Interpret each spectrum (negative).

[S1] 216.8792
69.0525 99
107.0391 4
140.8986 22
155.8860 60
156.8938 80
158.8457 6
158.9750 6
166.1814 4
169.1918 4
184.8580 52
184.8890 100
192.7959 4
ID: Reads as inorganic or metal-containing ion. It comes off at 34.7 min. CE 21.5.

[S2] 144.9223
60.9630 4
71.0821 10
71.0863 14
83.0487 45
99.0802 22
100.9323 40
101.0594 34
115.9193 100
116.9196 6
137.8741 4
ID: Reads as inorganic or metal-containing ion. It comes off at 34.8 min. CE 21.5.

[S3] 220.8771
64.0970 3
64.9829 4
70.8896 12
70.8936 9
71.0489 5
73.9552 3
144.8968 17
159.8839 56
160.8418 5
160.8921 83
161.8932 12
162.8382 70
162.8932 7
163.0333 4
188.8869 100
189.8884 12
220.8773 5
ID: Reads as inorganic or metal-containing ion. It comes off at 34.8 min. CE 21.5.

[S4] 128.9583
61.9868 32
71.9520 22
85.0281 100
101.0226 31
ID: Reads as inorganic or metal-containing ion. This scan alone may not settle the call. The spectrum may be mixed. It comes off at 34.7 min. CE 21.5.

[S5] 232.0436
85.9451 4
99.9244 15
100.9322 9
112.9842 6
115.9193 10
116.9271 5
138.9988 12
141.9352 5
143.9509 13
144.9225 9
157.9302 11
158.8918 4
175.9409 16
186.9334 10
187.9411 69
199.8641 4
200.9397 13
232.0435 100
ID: Reads as inorganic or metal-containing ion. The spectrum may be mixed. It comes off at 34.7 min. CE 21.5.

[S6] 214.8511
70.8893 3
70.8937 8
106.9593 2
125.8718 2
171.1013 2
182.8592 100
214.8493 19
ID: Reads as inorganic or metal-containing ion. The spectrum may be mixed. It comes off at 34.7 min. CE 21.5.

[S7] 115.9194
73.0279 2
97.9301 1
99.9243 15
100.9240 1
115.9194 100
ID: Reads as inorganic or metal-containing ion. This scan alone may not settle the call. It comes off at 34.8 min. CE 21.5.

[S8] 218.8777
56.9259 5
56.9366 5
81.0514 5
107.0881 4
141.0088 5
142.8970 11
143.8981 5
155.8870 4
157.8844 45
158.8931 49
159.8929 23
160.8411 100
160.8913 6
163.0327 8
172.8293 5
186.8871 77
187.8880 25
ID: Reads as inorganic or metal-containing ion. It comes off at 34.7 min. CE 21.5.

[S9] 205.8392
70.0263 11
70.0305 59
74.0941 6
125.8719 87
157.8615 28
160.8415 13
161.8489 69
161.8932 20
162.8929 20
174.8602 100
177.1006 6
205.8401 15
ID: Reads as inorganic or metal-containing ion. It comes off at 34.7 min. CE 21.5.

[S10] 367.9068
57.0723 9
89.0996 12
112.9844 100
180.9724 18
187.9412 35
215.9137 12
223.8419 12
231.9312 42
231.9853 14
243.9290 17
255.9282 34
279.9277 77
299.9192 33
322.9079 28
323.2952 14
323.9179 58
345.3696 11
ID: Reads as inorganic or metal-containing ion. It comes off at 34.8 min. CE 21.5.

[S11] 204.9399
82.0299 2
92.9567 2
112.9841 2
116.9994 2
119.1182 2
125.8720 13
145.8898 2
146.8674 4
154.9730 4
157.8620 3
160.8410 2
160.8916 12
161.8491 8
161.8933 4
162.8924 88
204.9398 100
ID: Reads as inorganic or metal-containing ion. It comes off at 34.7 min. CE 21.5.

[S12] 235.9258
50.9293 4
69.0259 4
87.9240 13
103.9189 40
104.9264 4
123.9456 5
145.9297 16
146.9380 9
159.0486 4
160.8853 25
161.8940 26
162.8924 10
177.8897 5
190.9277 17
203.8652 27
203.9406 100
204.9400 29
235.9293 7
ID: Reads as inorganic or metal-containing ion. It comes off at 34.7 min. CE 21.5.

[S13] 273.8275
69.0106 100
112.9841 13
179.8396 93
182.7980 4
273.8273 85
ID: Reads as inorganic or metal-containing ion. It comes off at 34.7 min. CE 21.5.

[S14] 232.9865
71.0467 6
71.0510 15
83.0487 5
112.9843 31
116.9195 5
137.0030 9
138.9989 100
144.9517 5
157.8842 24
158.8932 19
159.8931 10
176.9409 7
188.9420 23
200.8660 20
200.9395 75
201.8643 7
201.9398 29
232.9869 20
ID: Reads as inorganic or metal-containing ion. The spectrum may be mixed. It comes off at 34.6 min. CE 21.5.

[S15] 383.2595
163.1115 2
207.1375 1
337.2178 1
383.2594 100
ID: Precursor loses C2H6O to 337.2178. Composition C25H35O3-; not identified further. This scan alone may not settle the call. It comes off at 34.8 min. CE 21.5.

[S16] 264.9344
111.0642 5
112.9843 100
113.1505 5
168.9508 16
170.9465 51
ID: Reads as inorganic or metal-containing ion. It comes off at 34.7 min. CE 21.5.

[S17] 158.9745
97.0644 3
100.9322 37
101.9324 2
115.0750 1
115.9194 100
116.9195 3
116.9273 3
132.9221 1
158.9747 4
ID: Reads as inorganic or metal-containing ion. It comes off at 34.7 min. CE 21.5.

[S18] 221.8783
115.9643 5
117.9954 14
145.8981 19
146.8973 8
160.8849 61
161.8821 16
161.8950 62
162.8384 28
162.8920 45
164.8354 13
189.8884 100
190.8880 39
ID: Reads as inorganic or metal-containing ion. It comes off at 34.8 min. CE 21.5.

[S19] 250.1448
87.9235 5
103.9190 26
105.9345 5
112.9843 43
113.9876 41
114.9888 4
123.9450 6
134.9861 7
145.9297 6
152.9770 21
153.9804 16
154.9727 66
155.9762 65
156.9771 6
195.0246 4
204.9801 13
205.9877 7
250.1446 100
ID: Reads as inorganic or metal-containing ion. The spectrum may be mixed. It comes off at 34.7 min. CE 21.5.

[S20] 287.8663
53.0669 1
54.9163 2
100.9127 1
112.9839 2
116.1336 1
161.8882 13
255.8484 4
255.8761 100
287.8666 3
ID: Reads as inorganic or metal-containing ion. This scan alone may not settle the call. It comes off at 34.7 min. CE 21.5.

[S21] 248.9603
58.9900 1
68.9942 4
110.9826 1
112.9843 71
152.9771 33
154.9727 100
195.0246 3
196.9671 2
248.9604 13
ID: Reads as inorganic or metal-containing ion. It comes off at 34.6 min. CE 21.5.

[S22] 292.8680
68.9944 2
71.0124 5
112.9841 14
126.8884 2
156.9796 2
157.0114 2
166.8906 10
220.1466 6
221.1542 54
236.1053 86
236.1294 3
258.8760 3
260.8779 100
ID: Reads as inorganic or metal-containing ion. This scan alone may not settle the call. The spectrum may be mixed. It comes off at 34.6 min. CE 21.5.

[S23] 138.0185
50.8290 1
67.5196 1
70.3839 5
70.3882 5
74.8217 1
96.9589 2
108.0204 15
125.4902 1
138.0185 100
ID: Reads as inorganic or metal-containing ion. This scan alone may not settle the call. It comes off at 34.7 min. CE 21.5.

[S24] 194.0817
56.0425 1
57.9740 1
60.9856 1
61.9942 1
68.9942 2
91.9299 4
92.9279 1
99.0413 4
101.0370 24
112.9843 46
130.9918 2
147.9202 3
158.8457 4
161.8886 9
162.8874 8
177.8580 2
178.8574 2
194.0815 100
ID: Reads as inorganic or metal-containing ion. This scan alone may not settle the call. It comes off at 34.7 min. CE 21.5.

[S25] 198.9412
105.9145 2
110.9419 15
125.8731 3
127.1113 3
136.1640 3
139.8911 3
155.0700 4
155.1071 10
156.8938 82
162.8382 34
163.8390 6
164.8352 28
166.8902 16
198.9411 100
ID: Reads as inorganic or metal-containing ion. The spectrum may be mixed. It comes off at 34.7 min. CE 21.5.

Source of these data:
Organism or sample type: Solanum lycopersicum
Instrument: Thermo Q Exactive Plus Orbitrap
Material: roots
Extract: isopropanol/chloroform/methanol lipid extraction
Treatment: control (no waterlogging)
Strain: Moneymaker
Method: C30 reversed phase, negative mode
Sample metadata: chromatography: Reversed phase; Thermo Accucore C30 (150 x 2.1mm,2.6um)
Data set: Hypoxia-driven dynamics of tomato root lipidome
